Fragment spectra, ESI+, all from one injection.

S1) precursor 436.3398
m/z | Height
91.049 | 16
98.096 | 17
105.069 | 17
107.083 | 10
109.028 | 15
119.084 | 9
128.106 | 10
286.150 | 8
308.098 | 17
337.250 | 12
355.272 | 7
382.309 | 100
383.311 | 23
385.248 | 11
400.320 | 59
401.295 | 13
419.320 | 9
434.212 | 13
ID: Best ion formula, uncertain: C26H46NO4+. Confidence 0.83. RT 17.0 min.
Ranked candidates for C26H45NO4 [M+H]+: CCNC(=O)CCC(C)C1CCC2C3C(O)C(O)C4CC(O)CCC4(C)C3CCC12C (19%) | CC(N)C(=O)CCC(C)C1CCC2C3C(O)CC4CC(O)CCC4(C)C3CC(O)C12C (16%) | CCNC(=O)CCC(C)C1CCC2C3C(O)CC4CC(O)CCC4(C)C3CC(O)C12C (8%) | CC(CCC(=O)CCN)C1CCC2C3C(O)CC4CC(O)CCC4(C)C3CC(O)C12C (5%) | CNC(=O)CCCC(C)C1CCC2C3C(O)CC4CC(O)CCC4(C)C3CC(O)C12C (5%) | something else (47%)
Peak assignments: 98.096 C6H12N+ | 105.069 C8H9+ | 109.028 C6H5O2+ | 119.084 C9H11+ | 128.106 C7H14NO+ | 337.250 C24H33O+ | 382.309 C26H40NO+ | 400.320 C26H42NO2+

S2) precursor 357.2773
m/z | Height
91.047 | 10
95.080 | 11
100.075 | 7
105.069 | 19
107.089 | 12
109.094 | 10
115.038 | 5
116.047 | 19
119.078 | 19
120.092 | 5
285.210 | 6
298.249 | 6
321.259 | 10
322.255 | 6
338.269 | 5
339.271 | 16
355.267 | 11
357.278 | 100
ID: Best ion formula, uncertain: C24H37O2+. This scan alone may not settle the call. RT 17.1 min.

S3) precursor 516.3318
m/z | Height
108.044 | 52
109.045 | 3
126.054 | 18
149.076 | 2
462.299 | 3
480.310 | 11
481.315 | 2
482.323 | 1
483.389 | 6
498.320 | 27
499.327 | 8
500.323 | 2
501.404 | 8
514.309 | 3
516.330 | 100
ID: Best ion formula, uncertain: C30H46NO6+. Confidence 0.65. RT 17.3 min.
Peak assignments: 108.044 C6H6NO+ | 126.054 C6H8NO2+ | 462.299 C30H40NO3+ | 480.310 C30H42NO4+ | 498.320 C30H44NO5+ | 516.330 C30H46NO6+ (precursor)

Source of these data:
Organism or sample type: Bacteria (unidentified marine isolate)
Mass spectrometer: micrOTOF-Q II
Sample: insecticidal activity class: C; extract: ethyl acetate; medium: A1 liquid medium; setting: cnidarian-associated; material: bacterial culture extract; method: C18 reverse phase, ESI positive, micrOTOF-Q II
Dataset: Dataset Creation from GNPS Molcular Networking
Tags: Marine, Bacteria
